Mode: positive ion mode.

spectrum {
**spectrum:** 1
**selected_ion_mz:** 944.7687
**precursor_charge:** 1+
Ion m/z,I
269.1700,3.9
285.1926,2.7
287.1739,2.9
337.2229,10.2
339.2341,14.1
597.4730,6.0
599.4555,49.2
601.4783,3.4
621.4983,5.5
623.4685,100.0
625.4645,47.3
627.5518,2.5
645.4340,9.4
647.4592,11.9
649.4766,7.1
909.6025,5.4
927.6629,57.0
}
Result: Best ion formula, uncertain: C61H102NO6+. Likely class: Glycerolipids. tR 26.5 min.
Peaks: m/z 599.4555 C37H61NO5+• | m/z 623.4685 C40H63O5+

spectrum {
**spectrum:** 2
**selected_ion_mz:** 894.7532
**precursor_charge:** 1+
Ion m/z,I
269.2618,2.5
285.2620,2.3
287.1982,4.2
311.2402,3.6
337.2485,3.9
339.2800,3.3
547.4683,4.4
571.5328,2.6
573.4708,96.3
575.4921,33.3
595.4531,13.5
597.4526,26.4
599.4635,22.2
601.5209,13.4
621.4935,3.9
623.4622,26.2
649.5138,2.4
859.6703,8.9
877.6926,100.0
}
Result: Best ion formula, uncertain: C57H100NO6+. tR 26.6 min.

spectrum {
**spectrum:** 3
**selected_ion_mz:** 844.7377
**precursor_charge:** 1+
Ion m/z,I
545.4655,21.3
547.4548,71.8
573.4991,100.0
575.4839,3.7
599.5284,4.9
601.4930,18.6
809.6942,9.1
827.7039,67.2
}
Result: The ion is C53H98NO6+. A better scan would help confirm this. tR 26.6 min.

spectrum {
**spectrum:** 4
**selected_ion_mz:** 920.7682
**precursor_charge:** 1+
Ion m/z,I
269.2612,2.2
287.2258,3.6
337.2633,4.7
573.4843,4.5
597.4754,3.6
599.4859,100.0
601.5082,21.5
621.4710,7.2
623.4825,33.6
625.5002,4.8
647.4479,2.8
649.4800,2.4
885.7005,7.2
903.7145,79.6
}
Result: Best ion formula, uncertain: C59H102NO6+. tR 26.6 min.

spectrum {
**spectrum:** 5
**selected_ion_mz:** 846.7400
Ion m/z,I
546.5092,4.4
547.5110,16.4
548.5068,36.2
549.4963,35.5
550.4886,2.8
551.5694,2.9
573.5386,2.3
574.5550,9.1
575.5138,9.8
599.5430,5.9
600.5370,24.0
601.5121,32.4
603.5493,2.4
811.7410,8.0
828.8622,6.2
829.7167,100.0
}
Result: Best ion formula, uncertain: C53H98NO6+. What was isolated is the M+2 isotope of that ion. tR 26.7 min.

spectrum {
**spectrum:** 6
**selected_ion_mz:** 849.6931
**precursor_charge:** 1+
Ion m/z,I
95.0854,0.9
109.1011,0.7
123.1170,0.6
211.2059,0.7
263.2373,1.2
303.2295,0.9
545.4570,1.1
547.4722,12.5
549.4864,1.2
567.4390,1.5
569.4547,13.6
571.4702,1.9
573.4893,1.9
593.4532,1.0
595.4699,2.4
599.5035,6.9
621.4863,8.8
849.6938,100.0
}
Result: Best ion formula, uncertain: C53H94NaO6+. tR 26.7 min.
Peaks: m/z 95.0854 C7H11+ | m/z 109.1011 C8H13+ | m/z 123.1170 C9H15+ | m/z 211.2059 C14H27O+ | m/z 263.2373 C18H31O+ | m/z 303.2295 C18H32NaO2+ | m/z 545.4570 C35H61O4+ | m/z 573.4893 C37H65O4+ | m/z 593.4532 C37H62NaO4+ | m/z 621.4863 C39H66NaO4+ | m/z 849.6938 precursor

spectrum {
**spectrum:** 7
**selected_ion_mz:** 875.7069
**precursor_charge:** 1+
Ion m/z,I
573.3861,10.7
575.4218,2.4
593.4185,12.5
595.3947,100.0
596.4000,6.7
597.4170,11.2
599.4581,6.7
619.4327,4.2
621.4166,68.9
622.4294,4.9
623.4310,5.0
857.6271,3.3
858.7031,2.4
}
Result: Best ion formula, uncertain: C55H96NaO6+. tR 26.7 min.
Peaks: m/z 593.4185 C36H58NaO5+ | m/z 595.3947 C35H56NaO6+ | m/z 619.4327 C38H60NaO5+ | m/z 623.4310 C37H60NaO6+

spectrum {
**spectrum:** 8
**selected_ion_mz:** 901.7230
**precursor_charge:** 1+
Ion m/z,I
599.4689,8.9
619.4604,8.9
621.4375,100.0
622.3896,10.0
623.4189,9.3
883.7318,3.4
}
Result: The ion is C57H98NaO6+. A better scan would help confirm this. Some main peaks are unassigned, so the spectrum may be mixed. tR 26.8 min.

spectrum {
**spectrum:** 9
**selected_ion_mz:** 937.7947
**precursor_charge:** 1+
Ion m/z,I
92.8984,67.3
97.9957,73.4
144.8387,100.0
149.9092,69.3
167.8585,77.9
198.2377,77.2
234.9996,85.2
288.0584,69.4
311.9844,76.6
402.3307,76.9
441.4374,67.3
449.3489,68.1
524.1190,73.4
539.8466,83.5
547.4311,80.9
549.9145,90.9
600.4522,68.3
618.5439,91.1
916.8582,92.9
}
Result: Best ion formula, uncertain: C59H105N2O6+. This ion alone may not settle the call. tR 26.8 min.

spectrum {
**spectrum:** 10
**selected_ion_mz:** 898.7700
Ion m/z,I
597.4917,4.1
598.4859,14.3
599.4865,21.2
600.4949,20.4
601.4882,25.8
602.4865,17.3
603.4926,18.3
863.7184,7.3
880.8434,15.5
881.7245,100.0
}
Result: Best ion formula, uncertain: C57H102NO6+. What was isolated is the M+2 isotope of that ion. tR 26.9 min.

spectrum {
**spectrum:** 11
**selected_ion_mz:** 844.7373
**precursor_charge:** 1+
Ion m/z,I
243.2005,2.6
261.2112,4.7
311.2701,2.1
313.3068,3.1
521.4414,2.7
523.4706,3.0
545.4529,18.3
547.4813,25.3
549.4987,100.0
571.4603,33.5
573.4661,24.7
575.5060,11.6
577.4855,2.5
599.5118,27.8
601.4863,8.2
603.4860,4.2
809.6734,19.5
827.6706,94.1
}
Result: The ion is C53H98NO6+. tR 26.9 min.

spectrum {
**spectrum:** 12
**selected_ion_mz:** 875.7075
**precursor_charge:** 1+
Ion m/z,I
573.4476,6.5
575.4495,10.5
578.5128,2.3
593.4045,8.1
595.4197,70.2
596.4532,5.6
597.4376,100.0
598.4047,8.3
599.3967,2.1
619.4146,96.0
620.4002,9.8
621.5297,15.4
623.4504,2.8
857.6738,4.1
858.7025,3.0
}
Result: The ion is C55H96NaO6+. A better scan would help confirm this. Some main peaks are unassigned, so the spectrum may be mixed. tR 26.9 min.

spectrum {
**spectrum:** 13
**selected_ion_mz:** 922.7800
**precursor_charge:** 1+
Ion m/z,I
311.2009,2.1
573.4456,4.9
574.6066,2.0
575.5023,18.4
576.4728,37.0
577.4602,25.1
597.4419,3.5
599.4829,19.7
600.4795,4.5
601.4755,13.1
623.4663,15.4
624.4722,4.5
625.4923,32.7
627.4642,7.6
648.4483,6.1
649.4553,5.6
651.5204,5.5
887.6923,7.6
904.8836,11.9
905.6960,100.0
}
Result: The ion is C59H104NO6+. A better scan would help confirm this. Some main peaks are unassigned, so the spectrum may be mixed. tR 26.9 min.

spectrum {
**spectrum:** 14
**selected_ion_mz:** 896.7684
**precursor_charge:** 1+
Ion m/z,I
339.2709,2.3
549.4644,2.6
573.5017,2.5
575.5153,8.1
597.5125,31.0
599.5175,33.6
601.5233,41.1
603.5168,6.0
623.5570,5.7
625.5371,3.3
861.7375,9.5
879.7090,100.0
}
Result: Best ion formula, uncertain: C57H102NO6+. A better scan would help confirm this. tR 26.9 min.

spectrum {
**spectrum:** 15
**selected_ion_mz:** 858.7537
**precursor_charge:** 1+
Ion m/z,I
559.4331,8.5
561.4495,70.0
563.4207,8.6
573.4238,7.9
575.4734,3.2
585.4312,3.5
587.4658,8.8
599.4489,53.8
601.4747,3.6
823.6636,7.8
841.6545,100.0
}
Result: The ion is C54H100NO6+. A better scan would help confirm this. Some main peaks are unassigned, so the spectrum may be mixed. tR 26.9 min.

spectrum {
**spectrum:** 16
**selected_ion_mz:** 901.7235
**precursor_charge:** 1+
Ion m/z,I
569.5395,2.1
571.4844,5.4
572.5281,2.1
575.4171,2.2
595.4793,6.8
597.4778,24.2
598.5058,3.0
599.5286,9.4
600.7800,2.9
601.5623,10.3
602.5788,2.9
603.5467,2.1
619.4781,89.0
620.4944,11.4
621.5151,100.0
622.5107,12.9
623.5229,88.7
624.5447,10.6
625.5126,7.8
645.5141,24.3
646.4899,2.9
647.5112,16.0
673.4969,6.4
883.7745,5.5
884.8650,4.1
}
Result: The ion is C57H98NaO6+. A better scan would help confirm this. tR 26.9 min.

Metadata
Species: Homo sapiens
Instrument: LTQ Velos ETD
Run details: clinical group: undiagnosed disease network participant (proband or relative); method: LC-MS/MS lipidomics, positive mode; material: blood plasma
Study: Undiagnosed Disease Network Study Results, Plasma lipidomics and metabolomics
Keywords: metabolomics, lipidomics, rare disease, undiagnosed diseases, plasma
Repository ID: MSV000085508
